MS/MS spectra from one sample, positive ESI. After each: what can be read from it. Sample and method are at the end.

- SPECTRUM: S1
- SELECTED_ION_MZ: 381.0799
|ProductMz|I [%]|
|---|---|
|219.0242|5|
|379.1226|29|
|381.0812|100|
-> Ion formula C15H18NaO10+; adduct and structure open. A better scan would help confirm this. Elutes at 0.3 min.

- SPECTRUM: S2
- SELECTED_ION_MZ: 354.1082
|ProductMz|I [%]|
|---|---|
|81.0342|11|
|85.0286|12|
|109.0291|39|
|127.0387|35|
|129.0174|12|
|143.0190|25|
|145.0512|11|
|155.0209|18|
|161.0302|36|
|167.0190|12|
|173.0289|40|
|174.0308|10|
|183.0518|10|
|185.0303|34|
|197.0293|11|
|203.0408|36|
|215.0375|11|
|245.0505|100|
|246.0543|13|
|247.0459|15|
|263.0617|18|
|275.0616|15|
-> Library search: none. Ranked ion formulas (unconfirmed): C16H18F2N3O2S+, score 0.83. Top candidate: [M+H]+ of C16H17F2N3O2S. If C16H18F2N3O2S+: fragments: 275.0616 C14H9F2N2O2+, 263.0617 C13H9F2N2O2+, 203.0408 C11H5F2N2+, 127.0387 C4H9F2S+, 109.0291 C6H5O2+, 85.0286 C4H5O2+. Elutes at 0.3 min.

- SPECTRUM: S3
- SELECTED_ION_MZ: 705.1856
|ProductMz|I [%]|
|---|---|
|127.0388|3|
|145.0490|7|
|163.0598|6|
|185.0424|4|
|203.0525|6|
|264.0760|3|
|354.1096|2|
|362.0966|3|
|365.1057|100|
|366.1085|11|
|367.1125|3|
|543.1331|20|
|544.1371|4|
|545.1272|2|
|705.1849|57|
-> Ion formula probably C27H38NaO20+. Elutes at 0.3 min.
Peaks: 145.0490 C6H9O4+; 163.0598 C6H11O5+; 203.0525 C6H12NaO6+; 365.1057 C12H22NaO11+; 543.1331 C21H28NaO15+; 705.1849 C27H38NaO20+ (precursor)

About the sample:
Source given for the study: food metagenome
Mass spectrometer: maXis
Study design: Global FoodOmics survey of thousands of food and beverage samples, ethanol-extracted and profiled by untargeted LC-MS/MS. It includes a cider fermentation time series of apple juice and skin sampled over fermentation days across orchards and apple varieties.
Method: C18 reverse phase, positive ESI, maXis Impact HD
Extract: ethanol-water
Material: food
Dataset: GFOP - Food - Plate1-26;28
